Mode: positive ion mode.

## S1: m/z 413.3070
(413.3059 100) = precursor;(81.0700 78) = C6H9+;(95.0855 59) = C7H11+;(159.1168 58) = C12H15+;(145.1014 51) = C11H13+;(107.0855 44) = C8H11+;(133.1013 42) = C10H13+;(147.1170 41) = C11H15+;(109.1013 40) = C8H13+;(119.0856 40) = C9H11+;(93.0699 39) = C7H9+;(121.1014 38) = C9H13+;(161.1324 37) = C12H17+;(105.0699 35) = C8H9+;(355.2625 33) = C24H35O2+ (C3H6O lost);(213.1639 33) = C16H21+;(173.1327 28) = C13H17+;(131.0858 26) = C10H11+;(199.1486 26) = C15H19+;(135.1170 25) = C10H15+;(157.1030 25);(171.1190 24);(255.2107 22) = C19H27+;(67.0545 21) = C5H7+;(397.3104 20);(185.1327 20) = C14H17+;(227.1793 20) = C17H23+;(395.2946 20) = C27H39O2+ (H2O lost);(253.1952 20) = C19H25+;(187.1481 19) = C14H19+;(99.0806 17) = C6H11O+;(201.1639 17) = C15H21+;(157.0880 17);(143.0858 16) = C11H11+;(123.0805 16) = C8H11O+;(241.1952 16) = C18H25+
Call: Ion formula probably C27H41O3+. A better scan would help confirm this. Estimated probability 0.79. Retention 3.9 min.

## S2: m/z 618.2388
(148.0040 100);(520.2710 28) = C26H43NNaO6S+ (H2O4S lost);(395.2559 27);(86.0965 19) = C5H12N+;(484.2494 17);(502.2598 15);(299.1383 11);(396.2666 8);(120.0811 8) = C8H10N+;(180.1016 7) = C10H14NO2+;(124.0883 6);(521.2850 6);(538.2874 5);(103.0400 5) = C4H7O3+;(503.2718 5);(70.0660 5) = C4H8N+;(359.2387 5);(184.0756 5);(485.2628 5);(110.0720 4);(150.0015 4);(137.0617 4);(123.0809 3);(377.2482 3);(81.0704 2);(159.1178 2);(199.1826 2);(149.0082 2);(285.0785 2);(337.2566 2);(122.0722 2);(227.1790 2)
Call: [M+Na]+ of C26H45NO10S2; a weak lead is 3-Sulfocholyltaurine, CC(CCC(=O)NCCS(=O)(=O)O)C1CCC2C3C(O)CC4CC(OS(=O)(=O)O)CCC4(C)C3CC(O)C12C or something close to it. Likely class: Steroids and steroid derivatives. Estimated probability 0.51. Retention 3.7 min.
Candidates for C26H45NO10S2 [M+Na]+, with the chance of each: 0.13 3-Sulfocholyltaurine, CC(CCC(=O)NCCS(=O)(=O)O)C1CCC2C3C(O)CC4CC(OS(=O)(=O)O)CCC4(C)C3CC(O)C12C; 0.09 CC(CCC(=O)NCCS(=O)(=O)O)C1CCC2C3C(OS(=O)(=O)O)CC4CC(O)CCC4(C)C3CC(O)C12C; 0.07 CC(CCC(=O)NCCS(=O)(=O)O)C1CCC2C3C(OS(=O)(=O)O)C(O)C4CC(O)CCC4(C)C3CCC12C; 0.71 not listed

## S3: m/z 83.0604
(56.0499 100) = C3H6N+ (HCN lost);(71.0293 30);(83.0604 27) = precursor;(60.9581 16);(56.9652 16);(55.0550 13);(80.0351 10);(74.0971 5);(72.0285 4);(58.9615 3);(74.0606 3);(60.0223 2)
Call: Tentatively Fomepizole, Cc1cn[nH]c1 (C4H6N2, [M+H]+). Likely class: Azoles. Estimated probability 0.67. Retention 4.0 min.
Candidates for C4H6N2 [M+H]+, with the chance of each: 0.67 Fomepizole, Cc1cn[nH]c1; 0.07 4-methylimidazole, Cc1cnc[nH]1; 0.26 not listed

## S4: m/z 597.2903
(464.2829 100);(126.0221 56) = C2H8NO3S+;(465.2867 34);(208.0640 17) = C7H14NO4S+;(201.1642 15) = C15H21+;(463.2705 15) = C23H43O7S+;(462.2673 13);(339.2678 13) = C24H35O+;(215.1793 12) = C16H23+;(337.2515 11);(175.1481 10) = C13H19+;(482.2927 9);(161.1323 9) = C12H17+;(338.2556 9) = C16H36NO6+;(321.2573 8);(149.1323 8) = C11H17+;(466.2848 7);(95.0855 7) = C7H11+;(107.0854 7) = C8H11+;(209.1327 7);(135.1172 6) = C10H15+;(121.1013 6) = C9H13+;(147.1168 6) = C11H15+;(159.1167 6) = C12H15+;(81.0699 6) = C6H9+;(319.2412 6);(227.1430 5) = C16H19O+;(211.1481 5) = C16H19+;(119.0856 5) = C9H11+;(177.1275 5) = C12H17O+;(199.1483 5) = C15H19+;(109.1024 5) = C8H13+;(320.2445 5);(189.1637 5) = C14H21+;(483.2985 5);(133.1030 5)
Call: Likely Taurochenodeoxycholic acid 3-sulfate, CC(CCC(=O)NCCS(=O)(=O)O)C1CCC2C3C(O)CC4CC(OS(=O)(=O)O)CCC4(C)C3CCC12C or a close isomer (C26H45NO9S2, [M+NH4]+). Likely class: Steroids and steroid derivatives. Estimated probability 0.89. Retention 4.2 min.
Candidates for C26H45NO9S2 [M+NH4]+, with the chance of each: 0.38 Taurochenodeoxycholic acid 3-sulfate, CC(CCC(=O)NCCS(=O)(=O)O)C1CCC2C3C(O)CC4CC(OS(=O)(=O)O)CCC4(C)C3CCC12C; 0.12 Taurochenodeoxycholic acid 7-sulfate, CC(CCC(=O)NCCS(=O)(=O)O)C1CCC2C3C(OS(=O)(=O)O)CC4CC(O)CCC4(C)C3CCC12C; 0.09 taurodeoxycholic acid 3-sulfate, CC(CCC(=O)NCCS(=O)(=O)O)C1CCC2C3CCC4CC(OS(=O)(=O)O)CCC4(C)C3CC(O)C12C; 0.41 not listed

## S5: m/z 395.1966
(271.1196 100) = C16H17NO3+•;(272.1265 80) = C16H18NO3+;(395.1966 43) = precursor;(124.0758 15) = C7H10NO+;(273.1302 12);(226.1224 8) = C15H16NO+;(120.0808 7) = C8H10N+;(212.1069 6) = C14H14NO+;(198.0912 5) = C13H12NO+;(270.1116 5) = C16H16NO3+;(254.1167 3);(227.1270 2)
Call: Ion formula probably C23H27N2O4+. Estimated probability 0.81. Retention 3.7 min.

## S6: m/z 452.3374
(165.0913 100) = C10H13O2+;(81.0700 96) = C6H9+;(126.0222 74);(95.0856 73) = C7H11+;(109.1013 71) = C8H13+;(121.1011 56) = C9H13+;(107.0856 56) = C8H11+;(123.0554 55);(159.1170 55) = C12H15+;(133.1017 54) = C10H13+;(452.3385 54) = precursor;(135.1173 53) = C10H15+;(119.0870 52);(147.1169 50) = C11H15+;(93.0708 46) = C7H9+;(447.3554 40);(69.0707 39) = C5H9+;(145.1030 38);(328.1593 35);(131.0871 35);(67.0550 35) = C5H7+;(99.0814 33) = C6H11O+;(132.0131 29);(149.0980 29);(105.0710 29) = C8H9+;(171.1188 29);(123.1181 27);(161.1342 27);(353.2526 26);(187.1508 24);(183.1185 23);(199.1509 16);(91.0548 16) = C7H7+;(157.1023 15) = C12H13+;(79.0549 15) = C6H7+;(123.0810 15) = C8H11O+
Call: Ion formula probably C26H46NO5+. Estimated probability 0.76. Retention 4.0 min.

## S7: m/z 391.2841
(355.2628 100) = C24H35O2+ (2 H2O lost);(159.1167 41) = C12H15+;(356.2662 30);(373.2734 22) = C24H37O3+ (H2O lost);(337.2518 21) = C24H33O+ (3 H2O lost);(161.1324 21) = C12H17+;(147.1169 18) = C11H15+;(81.0700 15) = C6H9+;(173.1325 15) = C13H17+;(109.1012 15) = C8H13+;(135.1169 14) = C10H15+;(133.1013 14) = C10H13+;(145.1013 13) = C11H13+;(95.0854 12) = C7H11+;(199.1483 12) = C15H19+;(105.0698 11) = C8H9+;(213.1637 11) = C16H21+;(107.0855 11) = C8H11+;(121.1013 11) = C9H13+;(119.0856 10) = C9H11+;(149.1325 9) = C11H17+;(175.1482 8) = C13H19+;(185.1326 8) = C14H17+;(319.2415 8) = C24H31+ (H8O4 lost);(149.0233 8) = C8H5O3+;(93.0698 7) = C7H9+;(131.0857 7) = C10H11+;(374.2772 7);(101.0597 7) = C5H9O2+;(338.2552 7);(207.1382 6) = C13H19O2+;(99.0440 6) = C5H7O2+;(195.1382 6) = C12H19O2+;(193.1225 6) = C12H17O2+;(160.1200 6);(177.1275 5) = C12H17O+
Call: Likely cholic acid, CC(CCC(=O)O)C1CCC2C3C(O)CC4CC(O)CCC4(C)C3CC(O)C12C or a close isomer (C24H40O5, [M+H-H2O]+). Likely class: Steroids and steroid derivatives. Estimated probability 0.74. Retention 4.0 min.
Candidates, with the chance of each: 0.35 cholic acid, CC(CCC(=O)O)C1CCC2C3C(O)CC4CC(O)CCC4(C)C3CC(O)C12C as [M+H-H2O]+; 0.04 CC(CCC(=O)O)C1CCC2C3CCC4CC(O)CCC4(C)C34OC4CC12C as [M+H]+; 0.04 3beta-Hydroxy-11-oxo-5beta-cholan-24-oic Acid, CC(CCC(=O)O)C1CCC2C3CCC4CC(O)CCC4(C)C3C(=O)CC12C as [M+H]+; 0.04 CC(CCC(=O)O)C1CCC2C3C(O)CC4CC(O)CCC4(C)C3C(O)CC12C as [M+H-H2O]+; 0.04 3alpha,12alpha,15alpha-Trihydroxy-5beta-cholan-24-oic Acid, CC(CCC(=O)O)C1CC(O)C2C3CCC4CC(O)CCC4(C)C3CC(O)C12C as [M+H-H2O]+; 0.49 not listed

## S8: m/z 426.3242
(355.2630 100) = C24H35O2+ (H9NO3 lost);(373.2735 60) = C24H37O3+ (2 H2O + NH3 lost);(165.0910 58) = C10H13O2+;(356.2661 33);(374.2770 18);(123.0553 12);(107.0856 10) = C8H11+;(159.1167 10) = C12H15+;(145.1015 10) = C11H13+;(95.0855 10) = C7H11+;(137.0599 9) = C8H9O2+;(147.1169 9) = C11H15+;(81.0700 9) = C6H9+;(133.1014 8) = C10H13+;(337.2520 8) = C24H33O+ (H11NO4 lost);(121.1011 7) = C9H13+;(199.1484 7) = C15H19+;(213.1639 7) = C16H21+;(119.0855 7) = C9H11+;(109.1013 7) = C8H13+;(105.0699 6) = C8H9+;(353.2461 6);(302.1380 6);(173.1324 6) = C13H17+;(261.1847 6);(135.1167 6) = C10H15+;(126.0220 6);(131.0857 5) = C10H11+;(227.1796 5) = C17H23+;(161.1324 5) = C12H17+;(372.2612 5);(93.0700 5) = C7H9+;(354.2504 5);(276.1258 5);(329.1552 5);(157.1008 4) = C12H13+
Call: Tentatively Muricholic acid, CC(CCC(=O)O)C1CCC2C3C(O)C(O)C4CC(O)CCC4(C)C3CCC12C (C24H40O5, [M+NH4]+). Likely class: Steroids and steroid derivatives. A better scan would help confirm this. Estimated probability 0.67. Retention 3.7 min.
Candidates for C24H40O5 [M+NH4]+, with the chance of each: 0.67 Muricholic acid, CC(CCC(=O)O)C1CCC2C3C(O)C(O)C4CC(O)CCC4(C)C3CCC12C; 0.04 CC(CCC(=O)O)C1CCC2C3C(O)CC4CC(O)CCC4(C)C3C(O)CC12C; 0.29 not listed

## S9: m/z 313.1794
(253.1946 100);(271.2047 96);(299.1997 77);(209.1194 58);(191.1066 57) = C12H15O2+;(107.0855 55) = C8H11+;(121.1012 54) = C9H13+;(149.0961 52) = C10H13O+;(251.1791 52) = C19H23+ (CH2O3 lost);(209.1355 47);(147.1169 45) = C11H15+;(269.1893 45) = C19H25O+ (CO2 lost);(109.1012 44) = C8H13+;(123.1168 43) = C9H15+;(163.1116 40) = C11H15O+;(211.1483 40) = C16H19+;(145.1012 37) = C11H13+;(197.1328 35) = C15H17+;(105.0700 34) = C8H9+;(133.1012 33) = C10H13+;(147.0806 31) = C10H11O+;(175.1118 29) = C12H15O+;(95.0854 29) = C7H11+;(131.0857 25) = C10H11+;(171.1166 24) = C13H15+;(159.1168 24) = C12H15+;(81.0700 22) = C6H9+;(193.1226 21) = C12H17O2+;(297.1886 21);(93.0699 21) = C7H9+;(243.2101 20);(155.0854 20) = C12H11+;(119.0855 20) = C9H11+;(271.1740 19);(157.1012 18) = C12H13+;(173.1349 18)
Call: Composition C20H25O3+; not identified further. A better scan would help confirm this. Estimated probability 0.97. Retention 3.7 min.

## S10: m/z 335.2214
(271.2093 100);(317.2155 72);(107.0855 63) = C8H11+;(95.0855 63) = C7H11+;(81.0699 61) = C6H9+;(289.2197 54);(253.1950 53) = C19H25+ (CH6O4 lost);(271.1734 50);(147.1170 49) = C11H15+;(109.1013 47) = C8H13+;(159.1168 46) = C12H15+;(121.1012 46) = C9H13+;(165.0910 43) = C10H13O2+;(145.1014 40) = C11H13+;(133.1014 40) = C10H13+;(119.0855 40) = C9H11+;(135.1170 40) = C10H15+;(299.2042 39);(105.0700 35) = C8H9+;(319.1948 35);(175.1118 34) = C12H15O+;(243.1382 34);(93.0699 33) = C7H9+;(131.0858 33) = C10H11+;(193.1227 33) = C12H17O2+;(173.1325 31) = C13H17+;(273.1883 31);(197.1324 30);(211.1482 29);(213.1640 28) = C16H21+;(209.1355 28);(171.1191 27);(241.1952 26) = C18H25+ (C2H6O4 lost);(123.1168 26) = C9H15+;(317.1781 26);(157.1015 25) = C12H13+
Call: Composition C20H31O4+; not identified further. Estimated probability 1.00. Retention 3.7 min.

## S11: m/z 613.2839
(462.2674 100);(337.2519 48);(126.0221 43) = C2H8NO3S+;(480.2778 34);(463.2707 29);(319.2415 22);(209.1327 16);(498.2881 16) = C23H48NO6S2+;(227.1431 15) = C16H19O+;(208.0640 14) = C7H14NO4S+;(338.2561 13);(481.2800 10);(159.1191 8) = C9H19S+;(227.1834 7) = C14H27S+;(199.1483 7) = C15H19+;(213.1645 7) = C16H21+;(499.2940 7);(464.2706 6);(320.2449 6);(516.3033 6);(95.0856 5) = C7H11+;(107.0867 5) = C8H11+;(225.1674 5) = C14H25S+;(241.1987 5) = C15H29S+;(180.1045 4) = C7H18NO2S+;(147.1189 4);(211.1513 4) = C13H23S+;(81.0706 4);(105.0710 4);(86.0972 4);(85.0657 3);(121.1025 3);(119.0870 3);(145.1032 3);(137.0616 3);(241.1618 3)
Call: [M+NH4]+ of C26H45NO10S2; a weak lead is 3-Sulfocholyltaurine, CC(CCC(=O)NCCS(=O)(=O)O)C1CCC2C3C(O)CC4CC(OS(=O)(=O)O)CCC4(C)C3CC(O)C12C or something close to it. Likely class: Steroids and steroid derivatives. Estimated probability 0.52. Retention 4.1 min.
Candidates for C26H45NO10S2 [M+NH4]+, with the chance of each: 0.28 3-Sulfocholyltaurine, CC(CCC(=O)NCCS(=O)(=O)O)C1CCC2C3C(O)CC4CC(OS(=O)(=O)O)CCC4(C)C3CC(O)C12C; 0.14 CC(CCC(=O)NCCS(=O)(=O)O)C1CCC2C3C(OS(=O)(=O)O)CC4CC(O)CCC4(C)C3CC(O)C12C; 0.03 CC(CCC(=O)NCCS(=O)(=O)O)C1CCC2C3C(O)CC4CC(O)CCC4(C)C3CC(OS(=O)(=O)O)C12C (in silico); 0.55 not listed

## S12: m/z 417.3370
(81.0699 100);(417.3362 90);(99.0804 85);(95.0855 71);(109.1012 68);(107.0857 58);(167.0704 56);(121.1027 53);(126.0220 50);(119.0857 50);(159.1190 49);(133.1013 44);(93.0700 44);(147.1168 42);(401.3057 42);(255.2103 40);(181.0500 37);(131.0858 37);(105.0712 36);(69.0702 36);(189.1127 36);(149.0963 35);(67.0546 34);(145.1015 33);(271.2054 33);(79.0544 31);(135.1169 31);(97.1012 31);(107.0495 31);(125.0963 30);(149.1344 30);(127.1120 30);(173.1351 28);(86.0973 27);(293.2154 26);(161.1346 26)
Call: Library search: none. No formula scored well. Small ions: 147.1168 C11H15+, 145.1015 C11H13+, 135.1169 C10H15+, 133.1013 C10H13+, 131.0858 C10H11+, 119.0857 C9H11+, 109.1012 C8H13+, 107.0857 C8H11+, 97.1012 C7H13+, 95.0855 C7H11+, 93.0700 C7H9+, 86.0973 C5H12N+, 81.0699 C6H9+, 79.0544 C6H7+, 69.0702 C5H9+, 67.0546 C5H7+. Retention 3.7 min.

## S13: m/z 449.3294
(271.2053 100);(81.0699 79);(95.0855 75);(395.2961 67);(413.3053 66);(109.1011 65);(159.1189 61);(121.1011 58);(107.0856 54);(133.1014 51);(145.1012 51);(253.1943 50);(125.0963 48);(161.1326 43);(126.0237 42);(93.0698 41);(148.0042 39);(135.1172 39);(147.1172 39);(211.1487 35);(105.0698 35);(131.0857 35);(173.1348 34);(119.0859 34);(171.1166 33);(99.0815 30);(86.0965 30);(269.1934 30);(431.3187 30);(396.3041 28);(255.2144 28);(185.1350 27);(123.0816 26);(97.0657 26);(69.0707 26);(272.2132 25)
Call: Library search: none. Candidate ion formulas, none certain: C26H46N2O2P+ (score 0.11, explains 90%). Losses from the precursor: H2O to 431.3187, 3 H2O to 395.2961. Small ions: 171.1166 C13H15+, 161.1326 C12H17+, 147.1172 C11H15+, 145.1012 C11H13+, 135.1172 C10H15+, 133.1014 C10H13+, 131.0857 C10H11+, 123.0816 C8H11O+, 121.1011 C9H13+, 119.0859 C9H11+, 109.1011 C8H13+, 107.0856 C8H11+, 105.0698 C8H9+, 99.0815 C6H11O+, 97.0657 C6H9O+, 95.0855 C7H11+, 93.0698 C7H9+, 86.0965 C5H12N+, 81.0699 C6H9+, 69.0707 C5H9+. Retention 3.7 min.

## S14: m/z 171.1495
(171.1491 100) = precursor;(89.0709 80) = C3H9N2O+ (C6H10 lost);(72.0446 56) = C3H6NO+ (C6H13N lost);(150.0143 28);(83.0856 18) = C6H11+ (C3H8N2O lost);(122.0191 17);(148.9770 11);(55.0547 10) = C4H7+;(109.1024 8) = C8H13+ (CH6N2O lost);(130.9670 7);(132.0052 6);(67.0551 5) = C5H7+;(111.0815 5) = C7H11O+ (C2H8N2 lost);(97.1021 5) = C7H13+ (C2H6N2O lost);(69.0707 5) = C5H9+;(125.0978 5);(107.0864 4) = C8H11+ (CH8N2O lost);(81.0706 3);(125.9623 2);(107.9515 2);(99.0041 2);(86.0972 2);(126.0924 2);(131.0870 2);(90.0748 2);(143.0867 2);(84.0816 2)
Call: Tentatively 3-Cyclohexyl-1,1-dimethylurea, CN(C)C(=O)NC1CCCCC1 (C9H18N2O, [M+H]+). Estimated probability 0.62. Retention 3.7 min.
Candidates for C9H18N2O [M+H]+, with the chance of each: 0.62 3-Cyclohexyl-1,1-dimethylurea, CN(C)C(=O)NC1CCCCC1; 0.38 not listed

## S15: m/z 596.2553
(462.2672 100);(126.0220 92) = C2H8NO3S+;(337.2519 73) = C24H33O+;(319.2413 35) = C24H31+;(463.2708 33);(209.1324 28) = C16H17+;(227.1430 28) = C16H19O+;(464.2812 28);(208.0638 27) = C7H14NO4S+;(338.2552 20);(213.1637 16) = C16H21+;(199.1483 15) = C15H19+;(159.1167 14) = C12H15+;(227.1783 13) = C17H23+;(480.2781 10);(320.2449 9);(107.0855 9) = C8H11+;(185.1326 8) = C14H17+;(211.1485 8) = C16H19+;(145.1014 8) = C11H13+;(81.0699 7) = C6H9+;(241.1947 7) = C18H25+;(201.1639 7) = C15H21+;(147.1167 7) = C11H15+;(161.1323 7) = C12H17+;(225.1636 7) = C17H21+;(157.1011 7) = C12H13+;(133.1013 7) = C10H13+;(121.1012 6) = C9H13+;(210.1363 6);(95.0854 6) = C7H11+;(183.1169 6) = C14H15+;(105.0698 6) = C8H9+;(85.0649 6) = C5H9O+;(171.1167 6) = C13H15+;(135.1169 6) = C10H15+
Call: [M+H]+ of C26H45NO10S2; a weak lead is 3-Sulfocholyltaurine, CC(CCC(=O)NCCS(=O)(=O)O)C1CCC2C3C(O)CC4CC(OS(=O)(=O)O)CCC4(C)C3CC(O)C12C or something close to it. Likely class: Steroids and steroid derivatives. Estimated probability 0.52. Retention 3.8 min.
Candidates for C26H45NO10S2 [M+H]+, with the chance of each: 0.40 3-Sulfocholyltaurine, CC(CCC(=O)NCCS(=O)(=O)O)C1CCC2C3C(O)CC4CC(OS(=O)(=O)O)CCC4(C)C3CC(O)C12C; 0.13 CC(CCC(=O)NCCS(=O)(=O)O)C1CCC2C3C(OS(=O)(=O)O)CC4CC(O)CCC4(C)C3CC(O)C12C; 0.06 CC(CCC(=O)NCCS(=O)(=O)O)C1CCC2C3C(OS(=O)(=O)O)C(O)C4CC(O)CCC4(C)C3CCC12C; 0.41 not listed

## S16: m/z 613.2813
(462.2672 100) = C22H40NO9+;(180.1019 61) = C10H14NO2+;(126.0220 51) = C2H8NO3S+;(337.2520 50);(480.2780 36);(463.2707 33);(319.2413 27);(181.1054 21);(498.2886 20) = C23H48NO6S2+;(227.1432 18) = C16H19O+;(209.1325 17);(208.0638 16) = C7H14NO4S+;(338.2551 15);(481.2809 12);(213.1639 9) = C16H21+;(199.1482 8) = C15H19+;(159.1167 8) = C12H15+;(227.1782 8) = C17H23+;(320.2448 8);(516.2993 7) = C26H46NO7S+ (H3NO3S lost);(499.2917 6);(464.2683 6) = C22H42NO7S+;(241.1949 5) = C18H25+;(185.1321 5) = C14H17+;(211.1485 4) = C16H19+;(157.1014 4) = C12H13+;(147.1167 4);(107.0854 4);(225.1640 4);(133.1011 4);(210.1357 4);(223.1479 3);(119.0856 3);(228.1459 3);(126.0549 3);(85.0647 3)
Call: [M+NH4]+ of C26H45NO10S2; a weak lead is 3-Sulfocholyltaurine, CC(CCC(=O)NCCS(=O)(=O)O)C1CCC2C3C(O)CC4CC(OS(=O)(=O)O)CCC4(C)C3CC(O)C12C or something close to it. Likely class: Steroids and steroid derivatives. Estimated probability 0.51. Retention 3.7 min.
Candidates for C26H45NO10S2 [M+NH4]+, with the chance of each: 0.13 3-Sulfocholyltaurine, CC(CCC(=O)NCCS(=O)(=O)O)C1CCC2C3C(O)CC4CC(OS(=O)(=O)O)CCC4(C)C3CC(O)C12C; 0.06 CC(CCC(=O)NCCS(=O)(=O)O)C1CCC2C3C(OS(=O)(=O)O)CC4CC(O)CCC4(C)C3CC(O)C12C; 0.04 CC(CCC(=O)NCCS(=O)(=O)O)C1CCC2C3C(OS(=O)(=O)O)C(O)C4CC(O)CCC4(C)C3CCC12C; 0.77 not listed

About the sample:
Organism: Mus musculus
MS platform: Q-Exactive
Preparation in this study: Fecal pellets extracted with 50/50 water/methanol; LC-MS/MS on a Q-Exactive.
Extract: 50/50 water/methanol
Setting: In chamber
Latitude and longitude as deposited: 32.84 N, 117.26 W
Medium: high-fat diet
Material: feces
Dose: 4 weeks
Genotype: LDLR knockout
Treatment: intermittent hypoxia (IHH)
Cage: 9
Time: collection 5
Project: Mouse Fecal Metabolites
